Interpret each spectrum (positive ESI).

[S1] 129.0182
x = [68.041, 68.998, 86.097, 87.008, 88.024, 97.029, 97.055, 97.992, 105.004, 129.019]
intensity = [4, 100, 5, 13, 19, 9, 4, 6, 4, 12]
ion = ["", "C3HO2+ (loss of C2H4O2)", "", "C3H3O3+ (loss of C2H2O)", "", "", "", "", "", "precursor"]
Annotation: Ion formula probably C5H5O4+. Possibly formed in the source. RT 3.0 min.

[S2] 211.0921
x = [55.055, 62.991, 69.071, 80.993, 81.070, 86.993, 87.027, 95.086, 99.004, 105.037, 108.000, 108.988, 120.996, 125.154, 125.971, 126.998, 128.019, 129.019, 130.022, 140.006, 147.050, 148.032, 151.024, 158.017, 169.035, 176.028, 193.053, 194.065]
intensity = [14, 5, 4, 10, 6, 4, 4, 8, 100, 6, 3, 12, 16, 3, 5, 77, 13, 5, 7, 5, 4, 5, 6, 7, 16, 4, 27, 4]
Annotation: By mass alone: 95.086 C7H11+, 81.070 C6H9+, 55.055 C4H7+. No formula scored well. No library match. RT 3.1 min.

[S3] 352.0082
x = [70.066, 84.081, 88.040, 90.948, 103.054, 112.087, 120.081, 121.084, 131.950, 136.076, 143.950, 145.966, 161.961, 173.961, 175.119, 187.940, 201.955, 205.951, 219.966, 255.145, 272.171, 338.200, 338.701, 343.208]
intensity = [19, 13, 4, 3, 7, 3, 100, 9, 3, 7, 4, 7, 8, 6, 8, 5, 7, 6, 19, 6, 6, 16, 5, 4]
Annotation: Neutral losses: C5H8O4 to 219.966. By mass alone: 136.076 C8H10NO+, 120.081 C8H10N+, 103.054 C8H7+, 84.081 C5H10N+, 70.066 C4H8N+. Commonly read as 120.081 (phenylalanine immonium), 70.066 (proline immonium), though other structures fit. Candidate ion formulas, none certain: C9H10N3O10S+ (score 0.15, explains 64%). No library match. RT 3.2 min.

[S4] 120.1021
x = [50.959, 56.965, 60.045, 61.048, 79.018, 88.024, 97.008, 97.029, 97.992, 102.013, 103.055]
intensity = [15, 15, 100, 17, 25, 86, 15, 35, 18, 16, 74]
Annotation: By mass alone: 60.045 C2H6NO+. No formula scored well. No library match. RT 3.1 min.

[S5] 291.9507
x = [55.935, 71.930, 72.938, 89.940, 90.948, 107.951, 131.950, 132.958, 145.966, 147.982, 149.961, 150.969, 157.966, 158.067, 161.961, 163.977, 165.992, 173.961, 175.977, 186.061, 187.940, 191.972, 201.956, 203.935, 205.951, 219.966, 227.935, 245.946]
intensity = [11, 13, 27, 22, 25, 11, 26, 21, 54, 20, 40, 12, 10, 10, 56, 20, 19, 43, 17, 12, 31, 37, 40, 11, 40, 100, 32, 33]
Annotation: Likely inorganic or metal-containing ion. RT 3.0 min.

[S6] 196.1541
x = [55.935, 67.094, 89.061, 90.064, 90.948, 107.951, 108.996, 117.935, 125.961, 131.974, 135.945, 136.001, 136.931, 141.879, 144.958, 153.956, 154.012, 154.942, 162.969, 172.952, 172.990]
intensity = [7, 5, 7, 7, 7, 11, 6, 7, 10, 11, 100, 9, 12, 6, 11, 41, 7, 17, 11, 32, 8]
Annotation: Likely inorganic or metal-containing ion. RT 3.1 min.

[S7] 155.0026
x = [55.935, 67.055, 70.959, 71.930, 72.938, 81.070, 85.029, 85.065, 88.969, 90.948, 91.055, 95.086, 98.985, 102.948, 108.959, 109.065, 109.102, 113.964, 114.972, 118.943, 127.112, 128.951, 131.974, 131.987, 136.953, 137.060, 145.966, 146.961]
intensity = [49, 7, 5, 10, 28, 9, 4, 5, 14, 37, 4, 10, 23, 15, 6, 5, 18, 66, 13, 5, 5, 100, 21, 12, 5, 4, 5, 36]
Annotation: Likely inorganic or metal-containing ion. RT 3.1 min.

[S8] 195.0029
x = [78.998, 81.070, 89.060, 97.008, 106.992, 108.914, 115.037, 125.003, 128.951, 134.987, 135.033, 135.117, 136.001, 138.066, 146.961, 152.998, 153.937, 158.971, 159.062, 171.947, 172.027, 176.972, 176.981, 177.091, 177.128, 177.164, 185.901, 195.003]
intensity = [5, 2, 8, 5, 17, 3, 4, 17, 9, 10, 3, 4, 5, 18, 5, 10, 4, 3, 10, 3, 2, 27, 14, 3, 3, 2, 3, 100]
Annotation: Neutral losses: HPO3 to 115.037. No formula scored well. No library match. RT 3.0 min.

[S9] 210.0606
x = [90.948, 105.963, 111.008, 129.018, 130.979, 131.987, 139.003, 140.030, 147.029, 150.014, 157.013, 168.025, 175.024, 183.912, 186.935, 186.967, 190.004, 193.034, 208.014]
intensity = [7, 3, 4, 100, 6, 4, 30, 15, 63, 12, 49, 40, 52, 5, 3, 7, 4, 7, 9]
ion = ["", "", "C5H3O3+ (loss of CH9NO4)", "C5H5O4+ (loss of CH7NO3)", "", "", "", "", "C5H7O5+ (loss of CH5NO2)", "", "C6H5O5+ (loss of 2 H2O + NH3)", "", "C6H7O6+ (loss of H2O + NH3)", "", "", "", "", "", ""]
Annotation: Likely Citric acid, O=C(O)CC(O)(CC(=O)O)C(=O)O or a close isomer (C6H8O7, [M+NH4]+). Class: Carboxylic acids and derivatives. RT 3.2 min.
Chance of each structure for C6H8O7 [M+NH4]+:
- Citric acid, O=C(O)CC(O)(CC(=O)O)C(=O)O 0.44
- none of these 0.56

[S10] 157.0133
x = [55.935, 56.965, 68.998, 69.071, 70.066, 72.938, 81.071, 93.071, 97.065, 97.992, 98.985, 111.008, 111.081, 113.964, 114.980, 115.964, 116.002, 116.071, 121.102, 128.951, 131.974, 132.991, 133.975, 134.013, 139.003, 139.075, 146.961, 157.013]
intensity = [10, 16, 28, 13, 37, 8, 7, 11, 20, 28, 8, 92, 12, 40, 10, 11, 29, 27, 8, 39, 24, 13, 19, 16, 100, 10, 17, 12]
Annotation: Neutral losses: H2O to 139.003, CH2O2 to 111.008. By mass alone: 111.008 C5H3O3+. No formula scored well. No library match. RT 3.1 min.

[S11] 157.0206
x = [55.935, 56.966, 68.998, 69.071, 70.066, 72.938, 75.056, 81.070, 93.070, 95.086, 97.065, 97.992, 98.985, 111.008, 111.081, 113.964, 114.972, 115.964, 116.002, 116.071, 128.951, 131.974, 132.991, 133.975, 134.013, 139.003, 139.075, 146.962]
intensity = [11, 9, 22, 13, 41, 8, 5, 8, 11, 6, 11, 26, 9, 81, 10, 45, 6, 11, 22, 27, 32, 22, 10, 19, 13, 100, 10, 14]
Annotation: No formula scored well. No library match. RT 3.1 min.

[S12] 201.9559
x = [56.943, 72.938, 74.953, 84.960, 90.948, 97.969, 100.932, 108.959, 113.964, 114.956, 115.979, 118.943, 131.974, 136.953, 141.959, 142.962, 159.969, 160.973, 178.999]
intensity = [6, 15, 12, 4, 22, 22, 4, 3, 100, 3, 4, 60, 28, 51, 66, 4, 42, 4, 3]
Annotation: Likely inorganic or metal-containing ion. RT 3.1 min.

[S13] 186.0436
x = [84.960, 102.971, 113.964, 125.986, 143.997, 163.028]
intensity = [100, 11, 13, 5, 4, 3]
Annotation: Likely inorganic or metal-containing ion. RT 3.2 min.

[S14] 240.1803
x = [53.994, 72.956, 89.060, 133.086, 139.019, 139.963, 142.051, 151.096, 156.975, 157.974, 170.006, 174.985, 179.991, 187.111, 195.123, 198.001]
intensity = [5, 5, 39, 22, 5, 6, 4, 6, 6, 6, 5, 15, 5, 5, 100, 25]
ion = ["", "", "C4H9O2+", "", "", "", "", "C6H15O4+ (loss of C4H11NO)", "", "", "", "", "", "", "C8H19O5+ (loss of C2H7N)", ""]
Annotation: Ion formula probably C10H26NO5+. The call may need more than this one scan. RT 3.1 min.
Chance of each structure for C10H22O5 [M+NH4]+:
- 3,6,9,12-Tetraoxatetradecan-1-ol, CCOCCOCCOCCOCCO 0.36
- none of these 0.64

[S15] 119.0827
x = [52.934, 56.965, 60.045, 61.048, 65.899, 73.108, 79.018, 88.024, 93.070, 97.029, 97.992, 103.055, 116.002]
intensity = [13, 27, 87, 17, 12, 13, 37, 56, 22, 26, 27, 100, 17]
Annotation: The ion at 60.045 would be the monomer if this is a proton-bound dimer. By mass alone: 60.045 C2H6NO+. No formula scored well. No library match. RT 3.0 min.

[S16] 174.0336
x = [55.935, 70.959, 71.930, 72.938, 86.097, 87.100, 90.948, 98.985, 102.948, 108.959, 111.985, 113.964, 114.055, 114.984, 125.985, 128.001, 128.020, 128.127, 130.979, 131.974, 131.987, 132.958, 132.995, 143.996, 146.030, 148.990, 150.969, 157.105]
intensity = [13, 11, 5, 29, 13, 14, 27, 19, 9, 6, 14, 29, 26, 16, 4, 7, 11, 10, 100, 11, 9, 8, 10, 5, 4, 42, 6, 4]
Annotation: Likely inorganic or metal-containing ion. RT 3.2 min.

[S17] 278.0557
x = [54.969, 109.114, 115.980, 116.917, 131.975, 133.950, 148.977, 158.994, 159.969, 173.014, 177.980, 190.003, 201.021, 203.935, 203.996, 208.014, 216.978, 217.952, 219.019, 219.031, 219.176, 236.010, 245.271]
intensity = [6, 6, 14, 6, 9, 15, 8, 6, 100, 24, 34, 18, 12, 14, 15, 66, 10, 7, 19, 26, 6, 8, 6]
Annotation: Likely iron adduct ion: FeC8H18N2O5+. RT 3.2 min.

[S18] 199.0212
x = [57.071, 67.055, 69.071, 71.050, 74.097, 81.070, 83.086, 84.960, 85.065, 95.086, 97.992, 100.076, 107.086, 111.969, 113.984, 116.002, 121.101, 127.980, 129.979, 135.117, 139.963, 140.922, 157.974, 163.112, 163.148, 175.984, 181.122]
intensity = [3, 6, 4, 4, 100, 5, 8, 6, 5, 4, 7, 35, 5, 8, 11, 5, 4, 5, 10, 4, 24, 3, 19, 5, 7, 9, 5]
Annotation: Ion formula probably C6H8NaO6+. Much of the strong signal is not assigned to this ion. RT 3.2 min.

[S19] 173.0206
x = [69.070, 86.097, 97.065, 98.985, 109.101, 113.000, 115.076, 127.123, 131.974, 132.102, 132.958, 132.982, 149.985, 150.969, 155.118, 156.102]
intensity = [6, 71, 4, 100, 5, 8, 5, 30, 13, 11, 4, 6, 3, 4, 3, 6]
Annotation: No formula scored well. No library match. RT 3.2 min.

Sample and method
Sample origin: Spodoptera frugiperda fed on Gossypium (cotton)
Acquired on: Q Exactive
Preparation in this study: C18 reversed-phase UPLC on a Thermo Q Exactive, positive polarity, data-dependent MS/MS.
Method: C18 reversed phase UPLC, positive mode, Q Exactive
Material: larval midgut content
Title: Massive Cotton pos gutcontent faeces
MassIVE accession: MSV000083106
